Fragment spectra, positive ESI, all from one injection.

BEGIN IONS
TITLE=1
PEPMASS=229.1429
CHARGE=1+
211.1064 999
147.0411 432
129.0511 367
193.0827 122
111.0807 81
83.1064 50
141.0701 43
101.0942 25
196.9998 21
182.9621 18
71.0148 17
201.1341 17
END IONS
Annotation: Best ion formula, uncertain: C12H21O4+. This scan alone may not settle the call. Some main peaks are unassigned, so the spectrum may be mixed. It comes off at 83 s.

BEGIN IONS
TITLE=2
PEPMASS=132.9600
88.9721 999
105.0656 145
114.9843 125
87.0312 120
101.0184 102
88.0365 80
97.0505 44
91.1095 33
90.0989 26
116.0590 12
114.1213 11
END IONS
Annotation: Likely inorganic or metal-containing ion. This scan alone may not settle the call. It comes off at 83 s.

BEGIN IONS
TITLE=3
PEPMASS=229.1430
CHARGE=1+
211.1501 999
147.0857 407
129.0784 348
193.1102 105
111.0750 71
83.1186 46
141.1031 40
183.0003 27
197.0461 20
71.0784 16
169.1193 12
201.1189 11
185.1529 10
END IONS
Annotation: The ion is C12H21O4+. This scan alone may not settle the call. Some main peaks are unassigned, so the spectrum may be mixed. It comes off at 84 s.

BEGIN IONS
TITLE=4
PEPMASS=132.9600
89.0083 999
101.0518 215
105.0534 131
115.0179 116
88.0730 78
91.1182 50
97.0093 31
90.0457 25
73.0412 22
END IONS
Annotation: Likely inorganic or metal-containing ion. This scan alone may not settle the call. It comes off at 84 s.

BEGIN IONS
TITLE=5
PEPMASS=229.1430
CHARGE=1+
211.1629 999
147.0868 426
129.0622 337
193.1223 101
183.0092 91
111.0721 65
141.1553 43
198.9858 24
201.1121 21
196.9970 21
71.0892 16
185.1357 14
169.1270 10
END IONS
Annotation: Best ion formula, uncertain: C12H21O4+. This scan alone may not settle the call. Some main peaks are unassigned, so the spectrum may be mixed. It comes off at 85 s.

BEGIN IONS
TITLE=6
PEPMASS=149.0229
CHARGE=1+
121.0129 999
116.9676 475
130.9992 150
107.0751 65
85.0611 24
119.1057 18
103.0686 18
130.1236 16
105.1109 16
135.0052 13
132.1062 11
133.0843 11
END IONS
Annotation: Best ion formula, uncertain: C8H5O3+. This scan alone may not settle the call. Some main peaks are unassigned, so the spectrum may be mixed. It comes off at 85 s.

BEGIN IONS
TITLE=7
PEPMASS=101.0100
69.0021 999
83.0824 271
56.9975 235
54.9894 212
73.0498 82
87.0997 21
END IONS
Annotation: Likely inorganic or metal-containing ion. This scan alone may not settle the call. It comes off at 88 s.

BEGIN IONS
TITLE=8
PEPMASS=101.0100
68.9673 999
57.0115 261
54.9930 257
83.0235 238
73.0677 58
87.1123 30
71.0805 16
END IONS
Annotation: Likely inorganic or metal-containing ion. This scan alone may not settle the call. It comes off at 89 s.

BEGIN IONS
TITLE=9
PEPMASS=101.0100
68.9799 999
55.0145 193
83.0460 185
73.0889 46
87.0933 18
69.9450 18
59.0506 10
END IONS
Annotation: Likely inorganic or metal-containing ion. This scan alone may not settle the call. It comes off at 90 s.

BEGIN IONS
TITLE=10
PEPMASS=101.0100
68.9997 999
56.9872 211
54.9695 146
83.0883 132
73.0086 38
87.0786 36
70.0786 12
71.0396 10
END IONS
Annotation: Likely inorganic or metal-containing ion. This scan alone may not settle the call. It comes off at 90 s.

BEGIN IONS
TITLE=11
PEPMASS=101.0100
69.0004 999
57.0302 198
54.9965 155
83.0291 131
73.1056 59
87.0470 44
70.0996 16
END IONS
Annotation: Likely inorganic or metal-containing ion. This scan alone may not settle the call. It comes off at 91 s.

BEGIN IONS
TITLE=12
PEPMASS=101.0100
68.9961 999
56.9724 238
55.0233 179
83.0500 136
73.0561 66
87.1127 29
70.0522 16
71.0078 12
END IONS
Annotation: Likely inorganic or metal-containing ion. This scan alone may not settle the call. It comes off at 92 s.

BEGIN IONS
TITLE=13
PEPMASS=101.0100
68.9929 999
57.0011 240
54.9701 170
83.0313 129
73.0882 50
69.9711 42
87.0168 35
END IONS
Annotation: Likely inorganic or metal-containing ion. This scan alone may not settle the call. It comes off at 93 s.

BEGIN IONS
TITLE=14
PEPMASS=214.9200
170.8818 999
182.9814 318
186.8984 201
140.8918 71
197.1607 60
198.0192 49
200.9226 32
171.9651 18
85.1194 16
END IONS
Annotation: Likely inorganic or metal-containing ion. It comes off at 95 s.

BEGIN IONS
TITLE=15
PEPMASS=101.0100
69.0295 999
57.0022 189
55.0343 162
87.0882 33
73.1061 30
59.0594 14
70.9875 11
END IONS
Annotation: Likely inorganic or metal-containing ion. This scan alone may not settle the call. It comes off at 96 s.

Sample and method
Organism: Homo sapiens
MS platform: LTQ Orbitrap Velos (Thermo Scientific)
Run details: material: maternal plasma
Dataset: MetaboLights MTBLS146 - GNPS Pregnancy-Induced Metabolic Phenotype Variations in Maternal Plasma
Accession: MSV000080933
